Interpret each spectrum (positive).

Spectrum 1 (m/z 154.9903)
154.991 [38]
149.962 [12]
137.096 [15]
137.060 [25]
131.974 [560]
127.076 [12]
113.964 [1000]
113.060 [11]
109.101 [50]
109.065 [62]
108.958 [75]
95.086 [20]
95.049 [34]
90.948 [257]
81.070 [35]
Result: Probably not a sample metabolite as such: iron adduct ion, FeC4H7N2O+. (p = 0.92). Retention time: 0.5 min.

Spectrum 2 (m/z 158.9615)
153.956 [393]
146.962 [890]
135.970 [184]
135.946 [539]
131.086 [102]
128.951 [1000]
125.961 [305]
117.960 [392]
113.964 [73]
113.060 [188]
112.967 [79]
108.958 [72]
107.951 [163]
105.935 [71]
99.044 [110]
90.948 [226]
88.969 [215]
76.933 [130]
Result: Likely inorganic or metal-containing ion. (p = 0.80). Retention time: 0.5 min.

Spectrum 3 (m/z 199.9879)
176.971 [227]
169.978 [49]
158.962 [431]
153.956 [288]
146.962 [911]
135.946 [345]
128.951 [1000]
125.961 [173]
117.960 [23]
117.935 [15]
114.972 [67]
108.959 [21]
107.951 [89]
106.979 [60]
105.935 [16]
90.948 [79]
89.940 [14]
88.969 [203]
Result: Likely inorganic or metal-containing ion. (p = 0.80). Retention time: 0.5 min.

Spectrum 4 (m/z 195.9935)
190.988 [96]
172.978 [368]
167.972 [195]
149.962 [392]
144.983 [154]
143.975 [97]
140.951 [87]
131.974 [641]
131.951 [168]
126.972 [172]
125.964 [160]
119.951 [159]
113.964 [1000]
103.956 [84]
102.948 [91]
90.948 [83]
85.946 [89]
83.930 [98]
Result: Likely inorganic or metal-containing ion. (p = 0.80). Retention time: 0.5 min.

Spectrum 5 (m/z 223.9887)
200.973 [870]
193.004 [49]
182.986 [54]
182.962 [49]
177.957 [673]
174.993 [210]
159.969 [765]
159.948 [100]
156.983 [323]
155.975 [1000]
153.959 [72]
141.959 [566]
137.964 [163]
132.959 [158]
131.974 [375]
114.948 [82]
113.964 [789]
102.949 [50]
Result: Likely inorganic or metal-containing ion. (p = 0.80). Retention time: 0.6 min.

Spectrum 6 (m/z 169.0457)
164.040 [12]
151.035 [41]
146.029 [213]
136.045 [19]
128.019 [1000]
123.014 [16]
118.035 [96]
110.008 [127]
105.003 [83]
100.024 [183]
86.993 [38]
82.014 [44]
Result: Probably not a sample metabolite as such: magnesium adduct ion, MgC5H9N2O3+. (p = 0.93). Retention time: 0.6 min.

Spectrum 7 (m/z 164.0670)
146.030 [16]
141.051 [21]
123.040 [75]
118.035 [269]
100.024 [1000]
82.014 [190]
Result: Probably not a sample metabolite as such: magnesium adduct ion, MgC6H10N3O+. (p = 0.56). Retention time: 0.6 min.

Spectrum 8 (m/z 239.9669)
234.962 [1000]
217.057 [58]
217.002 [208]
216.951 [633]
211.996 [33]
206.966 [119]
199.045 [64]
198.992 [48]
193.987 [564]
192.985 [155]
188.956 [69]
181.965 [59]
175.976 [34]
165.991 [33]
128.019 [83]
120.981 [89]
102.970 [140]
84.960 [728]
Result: Likely inorganic or metal-containing ion. (p = 0.80). Retention time: 0.6 min.

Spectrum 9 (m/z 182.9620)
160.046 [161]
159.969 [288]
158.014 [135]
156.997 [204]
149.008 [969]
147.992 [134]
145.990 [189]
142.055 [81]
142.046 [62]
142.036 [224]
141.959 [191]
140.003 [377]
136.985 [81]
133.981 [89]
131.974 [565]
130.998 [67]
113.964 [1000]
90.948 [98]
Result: Likely inorganic or metal-containing ion. This scan alone may not settle the call. (p = 0.77). Retention time: 0.6 min.

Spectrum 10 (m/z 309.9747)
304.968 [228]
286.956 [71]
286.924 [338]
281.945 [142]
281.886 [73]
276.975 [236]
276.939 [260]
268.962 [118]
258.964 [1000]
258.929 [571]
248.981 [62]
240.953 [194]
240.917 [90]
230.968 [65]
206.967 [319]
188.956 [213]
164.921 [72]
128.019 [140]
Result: Likely inorganic or metal-containing ion. (p = 0.80). Retention time: 0.6 min.

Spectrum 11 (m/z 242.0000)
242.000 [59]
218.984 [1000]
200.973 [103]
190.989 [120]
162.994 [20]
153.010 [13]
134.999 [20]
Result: Likely inorganic or metal-containing ion. (p = 0.80). Retention time: 0.6 min.

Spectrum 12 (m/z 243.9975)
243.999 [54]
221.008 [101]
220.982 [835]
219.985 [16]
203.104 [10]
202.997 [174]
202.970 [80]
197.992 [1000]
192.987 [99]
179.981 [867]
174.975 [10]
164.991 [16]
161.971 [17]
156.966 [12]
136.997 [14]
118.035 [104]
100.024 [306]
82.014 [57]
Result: Likely inorganic or metal-containing ion. This scan alone may not settle the call. (p = 0.78). Retention time: 0.6 min.

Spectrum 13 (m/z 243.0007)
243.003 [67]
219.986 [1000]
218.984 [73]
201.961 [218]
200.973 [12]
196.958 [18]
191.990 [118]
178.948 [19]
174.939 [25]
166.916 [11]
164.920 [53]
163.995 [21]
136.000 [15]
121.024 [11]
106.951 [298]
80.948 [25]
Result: Likely inorganic or metal-containing ion. (p = 0.80). Retention time: 0.6 min.

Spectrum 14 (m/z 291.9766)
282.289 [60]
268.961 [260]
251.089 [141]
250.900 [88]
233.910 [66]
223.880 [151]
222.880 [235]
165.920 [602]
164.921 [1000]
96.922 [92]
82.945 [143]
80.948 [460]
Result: Likely inorganic or metal-containing ion. (p = 0.80). Retention time: 0.6 min.

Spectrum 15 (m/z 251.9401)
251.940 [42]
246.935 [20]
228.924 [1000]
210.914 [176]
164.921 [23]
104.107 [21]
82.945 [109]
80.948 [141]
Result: Likely inorganic or metal-containing ion. (p = 0.80). Retention time: 0.6 min.

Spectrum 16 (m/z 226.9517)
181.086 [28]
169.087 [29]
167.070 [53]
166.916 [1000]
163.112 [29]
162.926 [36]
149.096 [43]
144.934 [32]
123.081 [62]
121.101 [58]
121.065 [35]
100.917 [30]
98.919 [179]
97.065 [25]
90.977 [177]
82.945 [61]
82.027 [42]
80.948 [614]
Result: Likely inorganic or metal-containing ion. (p = 0.80). Retention time: 0.6 min.

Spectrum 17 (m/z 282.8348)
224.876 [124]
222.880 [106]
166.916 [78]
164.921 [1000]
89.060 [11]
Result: Likely inorganic or metal-containing ion. (p = 0.80). Retention time: 0.7 min.

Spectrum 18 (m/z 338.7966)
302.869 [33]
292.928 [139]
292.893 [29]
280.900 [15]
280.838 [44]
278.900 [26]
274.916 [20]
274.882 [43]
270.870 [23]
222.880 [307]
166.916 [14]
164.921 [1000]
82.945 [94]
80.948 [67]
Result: Likely inorganic or metal-containing ion. (p = 0.80). Retention time: 0.7 min.

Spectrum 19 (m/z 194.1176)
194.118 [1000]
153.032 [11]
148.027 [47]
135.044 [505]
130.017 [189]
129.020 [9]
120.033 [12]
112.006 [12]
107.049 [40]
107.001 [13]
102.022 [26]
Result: Precursor loses C3H9N to 135.044. Assigned ions: 135.044 C8H7O2+, 107.049 C7H7O+. Best ion formula, uncertain: C11H16NO2+. (p = 0.58). Retention time: 0.7 min.
Possible structures for C11H16NO2 [M]+ (probability): (4-carboxyphenyl)methyl-trimethylazanium, C[N+](C)(C)Cc1ccc(C(=O)O)cc1, p=0.26 | something else, p=0.74

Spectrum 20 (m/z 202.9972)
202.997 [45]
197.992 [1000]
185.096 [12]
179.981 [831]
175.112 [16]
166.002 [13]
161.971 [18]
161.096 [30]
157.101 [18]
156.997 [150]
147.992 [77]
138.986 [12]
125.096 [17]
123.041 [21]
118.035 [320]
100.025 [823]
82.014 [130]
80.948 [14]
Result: Probably not a sample metabolite as such: magnesium adduct ion, MgC4H7N2O4S+. (p = 0.50). Retention time: 0.7 min.

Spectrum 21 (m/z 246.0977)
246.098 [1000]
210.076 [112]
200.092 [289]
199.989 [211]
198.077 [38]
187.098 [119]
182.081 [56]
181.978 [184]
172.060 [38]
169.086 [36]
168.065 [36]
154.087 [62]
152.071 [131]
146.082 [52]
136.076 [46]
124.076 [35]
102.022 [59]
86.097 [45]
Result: Precursor loses 2 H2O to 210.076, CH2O2 to 200.092, CH2O2 + H2O to 182.081. Tentatively Mycosporine glycine, COC1=C(NCC(=O)O)CC(O)(CO)CC1=O or a related isomer (C10H15NO6, [M+H]+). Likely class: Carboxylic acids and derivatives. (p = 0.50). Retention time: 0.9 min.
Possible structures for C10H15NO6 [M+H]+ (probability): Mycosporine glycine, COC1=C(NCC(=O)O)CC(O)(CO)CC1=O, p=0.20 | something else, p=0.80

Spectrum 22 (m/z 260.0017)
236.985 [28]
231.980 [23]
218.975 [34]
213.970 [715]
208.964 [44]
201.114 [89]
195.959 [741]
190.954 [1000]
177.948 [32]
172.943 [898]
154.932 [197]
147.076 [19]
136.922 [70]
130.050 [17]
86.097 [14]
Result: Likely inorganic or metal-containing ion. (p = 0.80). Retention time: 0.9 min.

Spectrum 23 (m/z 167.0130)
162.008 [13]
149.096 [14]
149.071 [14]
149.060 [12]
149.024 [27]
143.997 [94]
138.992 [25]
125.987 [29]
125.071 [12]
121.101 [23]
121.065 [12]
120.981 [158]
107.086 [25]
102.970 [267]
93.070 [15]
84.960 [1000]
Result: Likely inorganic or metal-containing ion. (p = 0.80). Retention time: 0.9 min.

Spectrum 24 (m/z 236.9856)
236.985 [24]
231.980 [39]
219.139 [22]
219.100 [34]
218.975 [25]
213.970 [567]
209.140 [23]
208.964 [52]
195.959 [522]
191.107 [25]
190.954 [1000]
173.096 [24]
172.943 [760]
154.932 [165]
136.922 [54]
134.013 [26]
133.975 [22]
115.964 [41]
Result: Likely inorganic or metal-containing ion. (p = 0.80). Retention time: 0.9 min.

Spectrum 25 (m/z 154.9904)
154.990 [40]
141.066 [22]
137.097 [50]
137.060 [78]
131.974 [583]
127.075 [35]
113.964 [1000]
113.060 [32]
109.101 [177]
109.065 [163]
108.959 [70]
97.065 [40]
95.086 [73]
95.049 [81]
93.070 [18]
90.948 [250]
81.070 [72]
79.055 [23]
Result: Probably not a sample metabolite as such: iron adduct ion, FeC4H7N2O+. (p = 0.92). Retention time: 0.9 min.

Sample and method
Source given for the study: environmental samples
Acquired on: Q Exactive
Preparation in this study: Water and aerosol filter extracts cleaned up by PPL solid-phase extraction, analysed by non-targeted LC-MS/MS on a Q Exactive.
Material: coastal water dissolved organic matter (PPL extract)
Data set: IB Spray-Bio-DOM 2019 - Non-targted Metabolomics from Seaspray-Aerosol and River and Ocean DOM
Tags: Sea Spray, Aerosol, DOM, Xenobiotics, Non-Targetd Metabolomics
